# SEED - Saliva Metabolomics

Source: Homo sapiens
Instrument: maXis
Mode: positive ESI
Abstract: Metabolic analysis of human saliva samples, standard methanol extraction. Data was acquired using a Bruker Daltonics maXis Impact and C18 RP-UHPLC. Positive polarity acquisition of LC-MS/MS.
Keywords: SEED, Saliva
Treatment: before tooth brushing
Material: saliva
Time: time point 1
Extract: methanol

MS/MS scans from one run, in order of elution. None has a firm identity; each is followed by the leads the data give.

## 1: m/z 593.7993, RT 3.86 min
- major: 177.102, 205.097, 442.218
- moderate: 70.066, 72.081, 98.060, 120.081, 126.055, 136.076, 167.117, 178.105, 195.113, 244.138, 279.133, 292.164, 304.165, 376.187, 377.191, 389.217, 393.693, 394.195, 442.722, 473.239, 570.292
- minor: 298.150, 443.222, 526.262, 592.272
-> Low-mass fragments fit 120.081 C8H10N+, 72.081 C4H10N+, 70.066 C4H8N+. Possible markers: 120.081 (phenylalanine immonium), 70.066 (proline immonium). Formula: undetermined. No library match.

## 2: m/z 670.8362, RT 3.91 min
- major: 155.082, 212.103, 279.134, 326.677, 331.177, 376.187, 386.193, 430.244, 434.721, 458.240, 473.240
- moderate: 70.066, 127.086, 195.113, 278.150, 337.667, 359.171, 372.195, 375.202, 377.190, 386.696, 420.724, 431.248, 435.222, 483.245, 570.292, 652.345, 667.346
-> Low-mass fragments fit 70.066 C4H8N+. Possible markers: 70.066 (proline immonium). Formula: undetermined. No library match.

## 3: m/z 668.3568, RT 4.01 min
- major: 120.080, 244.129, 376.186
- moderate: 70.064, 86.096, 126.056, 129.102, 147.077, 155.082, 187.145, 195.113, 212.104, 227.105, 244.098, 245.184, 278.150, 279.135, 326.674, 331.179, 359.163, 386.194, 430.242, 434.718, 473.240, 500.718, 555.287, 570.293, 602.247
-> Low-mass fragments fit 155.082 C7H11N2O2+, 147.077 C5H11N2O3+, 86.096 C5H12N+. Possible markers: 86.096 (leucine or isoleucine immonium). Formula: undetermined. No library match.

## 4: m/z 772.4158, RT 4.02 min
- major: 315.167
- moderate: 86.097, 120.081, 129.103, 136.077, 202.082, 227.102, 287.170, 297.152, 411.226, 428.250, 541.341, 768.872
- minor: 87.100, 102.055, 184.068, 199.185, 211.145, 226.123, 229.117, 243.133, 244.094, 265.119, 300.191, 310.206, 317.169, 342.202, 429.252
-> Low-mass fragments fit 136.077 C8H10NO+, 120.081 C8H10N+, 102.055 C4H8NO2+, 86.097 C5H12N+. Possible markers: 136.077 (tyrosine immonium), 86.097 (leucine or isoleucine immonium). Formula: undetermined. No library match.

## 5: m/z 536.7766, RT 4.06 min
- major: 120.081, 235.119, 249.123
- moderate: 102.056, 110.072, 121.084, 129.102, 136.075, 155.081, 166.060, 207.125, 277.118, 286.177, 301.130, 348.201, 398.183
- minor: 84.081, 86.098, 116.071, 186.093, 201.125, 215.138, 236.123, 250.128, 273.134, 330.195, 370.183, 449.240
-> Low-mass fragments fit 120.081 C8H10N+, 116.071 C5H10NO2+, 110.072 C5H8N3+, 102.056 C4H8NO2+, 84.081 C5H10N+. Possible markers: 120.081 (phenylalanine immonium), 110.072 (histidine immonium). Formula: undetermined. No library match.

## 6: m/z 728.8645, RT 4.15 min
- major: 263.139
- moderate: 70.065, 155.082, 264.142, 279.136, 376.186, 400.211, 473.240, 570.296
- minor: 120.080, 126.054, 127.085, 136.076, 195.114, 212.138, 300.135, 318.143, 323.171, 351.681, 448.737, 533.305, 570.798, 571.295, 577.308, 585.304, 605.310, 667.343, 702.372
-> Low-mass fragments fit 136.076 C8H10NO+, 120.080 C8H10N+, 70.065 C4H8N+. Formula: undetermined. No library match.

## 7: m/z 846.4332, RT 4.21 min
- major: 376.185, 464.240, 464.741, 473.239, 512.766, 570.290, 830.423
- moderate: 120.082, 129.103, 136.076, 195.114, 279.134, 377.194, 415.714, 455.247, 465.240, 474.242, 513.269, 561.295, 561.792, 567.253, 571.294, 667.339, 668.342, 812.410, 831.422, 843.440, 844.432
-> Low-mass fragments fit 136.076 C8H10NO+, 129.103 C6H13N2O+. Possible markers: 136.076 (tyrosine immonium). Formula: undetermined. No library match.

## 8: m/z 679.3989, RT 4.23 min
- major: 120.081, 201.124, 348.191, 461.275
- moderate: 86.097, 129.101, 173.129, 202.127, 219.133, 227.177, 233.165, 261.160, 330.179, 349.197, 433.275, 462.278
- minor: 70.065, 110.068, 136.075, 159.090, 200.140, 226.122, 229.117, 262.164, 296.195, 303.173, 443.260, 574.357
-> Low-mass fragments fit 120.081 C8H10N+, 86.097 C5H12N+, 70.065 C4H8N+. Possible markers: 120.081 (phenylalanine immonium), 86.097 (leucine or isoleucine immonium). Formula: undetermined. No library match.

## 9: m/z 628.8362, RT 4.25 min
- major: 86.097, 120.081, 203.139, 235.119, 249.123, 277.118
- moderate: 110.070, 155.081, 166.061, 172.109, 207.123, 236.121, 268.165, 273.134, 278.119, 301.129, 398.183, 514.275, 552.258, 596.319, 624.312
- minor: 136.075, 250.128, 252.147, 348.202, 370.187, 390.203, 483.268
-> Low-mass fragments fit 172.109 C7H14N3O2+, 166.061 C7H8N3O2+, 120.081 C8H10N+, 86.097 C5H12N+. Possible markers: 120.081 (phenylalanine immonium), 86.097 (leucine or isoleucine immonium). Formula: undetermined. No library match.

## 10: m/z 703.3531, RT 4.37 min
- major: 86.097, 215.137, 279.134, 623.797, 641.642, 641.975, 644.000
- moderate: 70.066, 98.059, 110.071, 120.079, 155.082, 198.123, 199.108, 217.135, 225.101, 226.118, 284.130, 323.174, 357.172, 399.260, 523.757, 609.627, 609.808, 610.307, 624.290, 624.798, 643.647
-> Low-mass fragments fit 155.082 C7H11N2O2+, 86.097 C5H12N+, 70.066 C4H8N+. Possible markers: 86.097 (leucine or isoleucine immonium), 70.066 (proline immonium). Formula: undetermined. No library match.

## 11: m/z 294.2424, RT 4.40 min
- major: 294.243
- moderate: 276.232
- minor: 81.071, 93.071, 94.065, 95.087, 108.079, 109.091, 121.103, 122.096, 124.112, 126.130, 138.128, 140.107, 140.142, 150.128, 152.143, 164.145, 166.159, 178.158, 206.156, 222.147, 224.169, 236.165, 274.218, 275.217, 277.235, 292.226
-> Mass differences fit H2O to 276.232. Assigned ions: 164.145 C11H18N+, 152.143 C10H18N+, 150.128 C10H16N+. Best ion formula, uncertain: C18H32NO2+.

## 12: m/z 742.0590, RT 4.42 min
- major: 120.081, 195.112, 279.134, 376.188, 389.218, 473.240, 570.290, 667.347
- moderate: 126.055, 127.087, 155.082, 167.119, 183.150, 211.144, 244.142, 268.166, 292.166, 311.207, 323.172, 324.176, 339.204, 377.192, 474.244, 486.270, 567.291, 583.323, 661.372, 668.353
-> Low-mass fragments fit 127.087 C6H11N2O+, 126.055 C6H8NO2+, 120.081 C8H10N+. Possible markers: 120.081 (phenylalanine immonium). Formula: undetermined. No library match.

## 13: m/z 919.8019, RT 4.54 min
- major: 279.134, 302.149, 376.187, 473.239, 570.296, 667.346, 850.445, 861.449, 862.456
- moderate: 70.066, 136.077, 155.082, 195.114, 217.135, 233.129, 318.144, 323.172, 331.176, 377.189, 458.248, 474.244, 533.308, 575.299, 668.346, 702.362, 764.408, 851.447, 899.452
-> Low-mass fragments fit 155.082 C7H11N2O2+, 136.077 C8H10NO+, 70.066 C4H8N+. Possible markers: 70.066 (proline immonium). Formula: undetermined. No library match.

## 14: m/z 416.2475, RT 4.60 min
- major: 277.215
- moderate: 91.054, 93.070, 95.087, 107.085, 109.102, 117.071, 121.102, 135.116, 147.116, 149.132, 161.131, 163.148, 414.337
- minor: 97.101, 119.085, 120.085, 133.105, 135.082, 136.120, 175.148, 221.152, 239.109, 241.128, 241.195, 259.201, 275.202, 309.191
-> Low-mass fragments fit 149.132 C11H17+, 121.102 C9H13+, 119.085 C9H11+, 109.102 C8H13+, 93.070 C7H9+. Formula: undetermined. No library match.

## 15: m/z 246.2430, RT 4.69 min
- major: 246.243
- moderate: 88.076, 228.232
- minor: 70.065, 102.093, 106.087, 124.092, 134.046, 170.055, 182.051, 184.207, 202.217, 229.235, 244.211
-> Mass differences fit H2O to 228.232. Ion formula C14H32NO2+; adduct and structure open.
Candidates, with the chance of each: 2-[decyl(2-hydroxyethyl)amino]ethanol, CCCCCCCCCCN(CCO)CCO as [M+H]+: 0.43; Myristic acid, CCCCCCCCCCCCCC(=O)O as [M+NH4]+: 0.12; none of these: 0.45
